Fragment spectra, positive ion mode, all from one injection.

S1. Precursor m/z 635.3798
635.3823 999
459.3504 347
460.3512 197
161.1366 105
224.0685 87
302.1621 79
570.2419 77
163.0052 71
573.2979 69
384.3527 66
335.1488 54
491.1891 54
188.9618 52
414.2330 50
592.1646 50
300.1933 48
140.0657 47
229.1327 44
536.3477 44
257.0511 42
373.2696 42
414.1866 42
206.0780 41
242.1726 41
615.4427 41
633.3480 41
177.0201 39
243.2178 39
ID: Tentative composition C33H56NaO10+. This scan alone may not settle the call. Retention time: 4.6 min.

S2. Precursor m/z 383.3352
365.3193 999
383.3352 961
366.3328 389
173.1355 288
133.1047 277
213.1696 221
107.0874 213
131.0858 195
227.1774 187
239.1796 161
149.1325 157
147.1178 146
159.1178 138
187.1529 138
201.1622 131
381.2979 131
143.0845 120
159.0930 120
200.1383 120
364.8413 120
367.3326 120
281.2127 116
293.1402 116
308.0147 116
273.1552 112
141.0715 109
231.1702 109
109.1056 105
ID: By mass alone: 159.1178 C12H15+, 149.1325 C11H17+, 147.1178 C11H15+, 131.0858 C10H11+. Retention time: 4.6 min.

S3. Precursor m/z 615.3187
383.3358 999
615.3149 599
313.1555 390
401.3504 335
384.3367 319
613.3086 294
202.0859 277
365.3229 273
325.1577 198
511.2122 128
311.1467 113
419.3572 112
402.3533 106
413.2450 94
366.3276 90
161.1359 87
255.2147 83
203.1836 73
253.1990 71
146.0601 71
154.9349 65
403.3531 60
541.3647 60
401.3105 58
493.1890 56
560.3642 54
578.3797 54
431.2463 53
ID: Tentative composition C33H44N4NaO6+. This scan alone may not settle the call. Retention time: 4.6 min.

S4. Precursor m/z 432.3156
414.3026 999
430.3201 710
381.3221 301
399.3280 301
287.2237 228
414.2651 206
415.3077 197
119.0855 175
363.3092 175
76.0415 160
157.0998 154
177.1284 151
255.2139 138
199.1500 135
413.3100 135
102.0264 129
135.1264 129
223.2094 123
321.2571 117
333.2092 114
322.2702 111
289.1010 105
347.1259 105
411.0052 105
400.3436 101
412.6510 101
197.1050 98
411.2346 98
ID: Neutral losses: H2O to 414.3026. By mass alone: 119.0855 C9H11+. Retention time: 4.7 min.

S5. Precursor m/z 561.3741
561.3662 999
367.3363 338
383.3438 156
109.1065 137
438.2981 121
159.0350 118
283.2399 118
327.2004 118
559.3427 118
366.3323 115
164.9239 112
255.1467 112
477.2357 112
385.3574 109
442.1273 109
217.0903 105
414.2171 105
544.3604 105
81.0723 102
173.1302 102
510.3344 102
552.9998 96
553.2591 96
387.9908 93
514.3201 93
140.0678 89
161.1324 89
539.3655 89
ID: By mass alone: 161.1324 C12H17+. Retention time: 4.7 min.

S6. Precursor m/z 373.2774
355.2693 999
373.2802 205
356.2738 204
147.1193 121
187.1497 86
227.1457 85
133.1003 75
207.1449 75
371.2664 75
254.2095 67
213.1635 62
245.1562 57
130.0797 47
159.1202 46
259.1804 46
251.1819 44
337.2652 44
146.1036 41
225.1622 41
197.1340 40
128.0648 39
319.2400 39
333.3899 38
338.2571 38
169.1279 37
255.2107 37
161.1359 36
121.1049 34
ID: Ion formula C24H37O3+; adduct and structure open. This scan alone may not settle the call. Retention time: 4.7 min.

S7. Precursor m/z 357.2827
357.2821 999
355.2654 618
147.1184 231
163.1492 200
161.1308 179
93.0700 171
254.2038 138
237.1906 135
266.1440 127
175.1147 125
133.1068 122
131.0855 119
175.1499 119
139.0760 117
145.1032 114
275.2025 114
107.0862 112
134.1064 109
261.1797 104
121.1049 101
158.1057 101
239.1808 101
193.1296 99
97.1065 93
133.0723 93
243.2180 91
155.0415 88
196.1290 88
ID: By mass alone: 163.1492 C12H19+, 131.0855 C10H11+, 107.0862 C8H11+, 93.0700 C7H9+. Retention time: 4.7 min.

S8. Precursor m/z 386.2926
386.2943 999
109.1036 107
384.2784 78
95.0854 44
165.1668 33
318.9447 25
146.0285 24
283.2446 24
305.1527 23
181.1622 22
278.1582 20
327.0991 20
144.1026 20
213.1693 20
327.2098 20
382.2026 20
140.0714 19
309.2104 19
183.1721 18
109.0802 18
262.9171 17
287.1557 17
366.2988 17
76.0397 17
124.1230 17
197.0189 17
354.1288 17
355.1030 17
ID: By mass alone: 144.1026 C7H14NO2+, 140.0714 C7H10NO2+, 95.0854 C7H11+, 76.0397 C2H6NO2+. Retention time: 4.8 min.

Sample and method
Organism or sample type: Homo sapiens
Instrument: impact
Sample metadata: method: C18 reverse phase, ESI positive, Maxis Impact HD; extract: ethanol-water (9:1); clinical group: healthy; material: feces; time: day 6
Study: Malawi Legume Study
Accession: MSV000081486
